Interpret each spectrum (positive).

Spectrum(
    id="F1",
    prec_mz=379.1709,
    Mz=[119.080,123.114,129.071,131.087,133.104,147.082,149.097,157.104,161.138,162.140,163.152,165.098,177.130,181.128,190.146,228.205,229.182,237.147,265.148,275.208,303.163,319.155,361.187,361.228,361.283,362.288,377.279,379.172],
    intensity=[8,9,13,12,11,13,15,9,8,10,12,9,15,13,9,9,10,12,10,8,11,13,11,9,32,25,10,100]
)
Composition C18H28NaO7+; not identified further. This scan alone may not settle the call. RT = 4.6 min

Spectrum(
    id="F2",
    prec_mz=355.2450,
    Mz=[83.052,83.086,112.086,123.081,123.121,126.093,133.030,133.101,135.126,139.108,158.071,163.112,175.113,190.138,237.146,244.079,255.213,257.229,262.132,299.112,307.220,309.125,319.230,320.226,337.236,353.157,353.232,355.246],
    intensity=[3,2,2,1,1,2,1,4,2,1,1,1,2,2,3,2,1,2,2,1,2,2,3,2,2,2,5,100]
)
Composition C18H36NaO5+; not identified further. This ion alone may not settle the call. RT = 4.8 min

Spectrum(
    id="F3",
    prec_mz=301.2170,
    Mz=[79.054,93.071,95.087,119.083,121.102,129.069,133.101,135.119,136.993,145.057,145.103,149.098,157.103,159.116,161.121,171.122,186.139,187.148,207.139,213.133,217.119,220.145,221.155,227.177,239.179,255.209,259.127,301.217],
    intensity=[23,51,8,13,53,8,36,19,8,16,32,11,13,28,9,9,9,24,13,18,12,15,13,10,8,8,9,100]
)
Composition C20H29O2+; not identified further. RT = 4.7 min

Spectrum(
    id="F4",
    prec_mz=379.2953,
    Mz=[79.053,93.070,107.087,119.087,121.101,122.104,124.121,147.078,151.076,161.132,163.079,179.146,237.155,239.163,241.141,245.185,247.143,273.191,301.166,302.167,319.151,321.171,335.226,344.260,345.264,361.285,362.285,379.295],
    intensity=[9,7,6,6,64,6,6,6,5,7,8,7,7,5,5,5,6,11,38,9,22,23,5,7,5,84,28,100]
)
Best ion formula, uncertain: C22H39N2O3+. Confidence 0.88. RT = 4.7 min.
Assigned peaks: 379.295 = C22H39N2O3+ precursor | 361.285 = C22H37N2O2+ loss of H2O | 245.185 = C12H25N2O3+ | 239.163 = C14H23O3+ | 161.132 = C12H17+ | 151.076 = C9H11O2+ | 121.101 = C9H13+ | 93.070 = C7H9+ | 79.053 = C6H7+

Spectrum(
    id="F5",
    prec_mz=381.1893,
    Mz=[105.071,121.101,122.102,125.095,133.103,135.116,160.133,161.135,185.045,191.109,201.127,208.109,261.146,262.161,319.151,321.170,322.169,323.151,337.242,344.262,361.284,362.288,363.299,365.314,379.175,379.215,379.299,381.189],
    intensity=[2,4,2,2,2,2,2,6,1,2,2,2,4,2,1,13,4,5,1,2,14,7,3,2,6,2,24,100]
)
C18H30NaO7+; most likely C18H30O7 as [M+Na]+. No structure assigned. RT = 4.7 min

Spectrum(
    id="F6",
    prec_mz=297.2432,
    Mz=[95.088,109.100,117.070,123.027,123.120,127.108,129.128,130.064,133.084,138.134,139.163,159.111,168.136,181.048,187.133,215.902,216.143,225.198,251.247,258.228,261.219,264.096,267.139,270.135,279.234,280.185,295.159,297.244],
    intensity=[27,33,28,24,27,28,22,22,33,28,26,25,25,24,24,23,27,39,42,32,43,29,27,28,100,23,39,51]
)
Best ion formula, uncertain: C18H33O3+. This scan alone may not settle the call. Some main peaks are unassigned, so the spectrum may be mixed. RT = 4.8 min

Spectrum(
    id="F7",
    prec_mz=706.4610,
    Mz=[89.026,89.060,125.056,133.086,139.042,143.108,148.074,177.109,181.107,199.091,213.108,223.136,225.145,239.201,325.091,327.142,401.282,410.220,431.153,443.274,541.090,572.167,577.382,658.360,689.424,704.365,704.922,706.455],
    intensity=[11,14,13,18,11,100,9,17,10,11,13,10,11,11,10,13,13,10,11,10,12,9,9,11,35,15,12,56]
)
Best ion formula, uncertain: C32H68NO15+. This scan alone may not settle the call. RT = 4.5 min

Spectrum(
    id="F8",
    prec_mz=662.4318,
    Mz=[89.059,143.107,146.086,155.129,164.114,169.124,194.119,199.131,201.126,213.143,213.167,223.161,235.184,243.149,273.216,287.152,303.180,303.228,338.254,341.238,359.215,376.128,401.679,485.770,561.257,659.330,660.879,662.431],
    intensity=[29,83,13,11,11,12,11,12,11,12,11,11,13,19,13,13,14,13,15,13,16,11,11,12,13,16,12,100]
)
Best ion formula, uncertain: C30H64NO14+. This scan alone may not settle the call. RT = 4.5 min

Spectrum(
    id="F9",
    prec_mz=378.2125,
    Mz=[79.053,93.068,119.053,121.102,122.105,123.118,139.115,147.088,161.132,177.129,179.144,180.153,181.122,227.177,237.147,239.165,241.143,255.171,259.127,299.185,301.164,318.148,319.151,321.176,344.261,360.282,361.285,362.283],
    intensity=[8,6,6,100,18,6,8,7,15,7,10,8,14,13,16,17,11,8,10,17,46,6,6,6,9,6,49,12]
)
Composition C17H32NO8+; not identified further. This scan alone may not settle the call. RT = 4.7 min

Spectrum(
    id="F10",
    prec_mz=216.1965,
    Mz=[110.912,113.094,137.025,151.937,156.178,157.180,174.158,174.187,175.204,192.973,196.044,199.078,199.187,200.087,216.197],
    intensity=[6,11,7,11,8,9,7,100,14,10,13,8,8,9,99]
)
Composition C12H26NO2+; not identified further. This scan alone may not settle the call. RT = 4.5 min

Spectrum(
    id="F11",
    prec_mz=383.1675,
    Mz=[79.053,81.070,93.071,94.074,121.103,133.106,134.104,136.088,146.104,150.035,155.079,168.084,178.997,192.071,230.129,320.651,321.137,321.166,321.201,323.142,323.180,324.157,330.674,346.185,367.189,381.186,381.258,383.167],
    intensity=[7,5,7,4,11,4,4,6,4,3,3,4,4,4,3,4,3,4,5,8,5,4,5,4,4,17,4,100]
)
Best ion formula, uncertain: C17H28NaO8+. RT = 4.6 min

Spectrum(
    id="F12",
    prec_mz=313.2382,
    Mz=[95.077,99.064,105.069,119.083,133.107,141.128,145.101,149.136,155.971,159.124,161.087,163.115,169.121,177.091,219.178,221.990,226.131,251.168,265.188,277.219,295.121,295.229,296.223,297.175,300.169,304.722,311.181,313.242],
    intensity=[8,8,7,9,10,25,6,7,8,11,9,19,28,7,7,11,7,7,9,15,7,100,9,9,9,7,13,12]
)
Composition C18H33O4+; not identified further. This scan alone may not settle the call. RT = 4.6 min

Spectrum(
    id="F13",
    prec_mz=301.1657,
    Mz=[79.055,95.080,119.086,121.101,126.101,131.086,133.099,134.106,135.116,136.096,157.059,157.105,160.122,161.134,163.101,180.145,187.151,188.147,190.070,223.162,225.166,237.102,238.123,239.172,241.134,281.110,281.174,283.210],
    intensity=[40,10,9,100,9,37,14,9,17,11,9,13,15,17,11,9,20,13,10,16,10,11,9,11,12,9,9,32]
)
Best ion formula, uncertain: C15H25O6+. This scan alone may not settle the call. RT = 4.7 min

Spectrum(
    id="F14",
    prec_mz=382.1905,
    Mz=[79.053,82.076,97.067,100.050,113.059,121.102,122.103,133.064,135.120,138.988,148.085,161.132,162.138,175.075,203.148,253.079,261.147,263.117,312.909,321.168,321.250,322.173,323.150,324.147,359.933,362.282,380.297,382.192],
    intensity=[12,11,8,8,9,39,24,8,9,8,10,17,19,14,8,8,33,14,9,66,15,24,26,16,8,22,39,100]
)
Best ion formula, uncertain: C18H30NaO7+. The selected precursor is its M+1 isotope peak. RT = 4.7 min

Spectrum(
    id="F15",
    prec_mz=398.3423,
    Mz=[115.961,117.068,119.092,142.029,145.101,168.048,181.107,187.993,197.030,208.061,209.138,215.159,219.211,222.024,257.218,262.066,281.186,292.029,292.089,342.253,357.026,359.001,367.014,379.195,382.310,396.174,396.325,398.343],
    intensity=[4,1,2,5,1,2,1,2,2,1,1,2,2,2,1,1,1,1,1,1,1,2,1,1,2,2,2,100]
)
Best ion formula, uncertain: C27H44NO+. This scan alone may not settle the call. RT = 4.7 min

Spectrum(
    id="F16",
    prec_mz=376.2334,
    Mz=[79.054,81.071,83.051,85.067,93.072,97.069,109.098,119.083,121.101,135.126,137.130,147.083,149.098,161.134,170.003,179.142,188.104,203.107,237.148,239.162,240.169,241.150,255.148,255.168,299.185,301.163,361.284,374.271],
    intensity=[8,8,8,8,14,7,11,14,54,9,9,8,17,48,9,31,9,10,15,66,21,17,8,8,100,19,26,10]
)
Composition C18H34NO7+; not identified further. This scan alone may not settle the call. RT = 4.7 min

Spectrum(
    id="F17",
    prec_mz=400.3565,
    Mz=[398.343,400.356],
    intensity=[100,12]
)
Composition C27H46NO+; not identified further. This scan alone may not settle the call. RT = 4.5 min

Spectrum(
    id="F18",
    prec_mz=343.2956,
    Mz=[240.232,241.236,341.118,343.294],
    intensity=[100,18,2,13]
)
Composition C19H39N2O3+; not identified further. Class: Carboxylic acids and derivatives. This scan alone may not settle the call. Confidence 0.98. RT = 4.7 min.
Assigned peaks: 343.294 = C19H39N2O3+ precursor | 240.232 = C15H30NO+

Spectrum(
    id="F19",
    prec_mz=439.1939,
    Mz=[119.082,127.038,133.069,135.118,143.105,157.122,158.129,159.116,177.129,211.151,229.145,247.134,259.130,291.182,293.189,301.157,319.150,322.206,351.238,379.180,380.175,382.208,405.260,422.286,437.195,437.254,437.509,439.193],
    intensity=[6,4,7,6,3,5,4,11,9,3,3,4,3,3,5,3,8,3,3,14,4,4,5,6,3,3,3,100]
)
Best ion formula, uncertain: C20H32NaO9+. This scan alone may not settle the call. RT = 4.6 min

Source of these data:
Organism or sample type: Homo sapiens
Mass spectrometer: maXis impact HD
Preparation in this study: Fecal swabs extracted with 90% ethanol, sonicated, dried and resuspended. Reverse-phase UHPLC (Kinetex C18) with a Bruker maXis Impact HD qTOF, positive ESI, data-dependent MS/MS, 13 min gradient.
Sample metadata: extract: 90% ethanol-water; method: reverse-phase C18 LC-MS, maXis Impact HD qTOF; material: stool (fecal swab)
Dataset: American Gut Phase 1 - Metabolomics
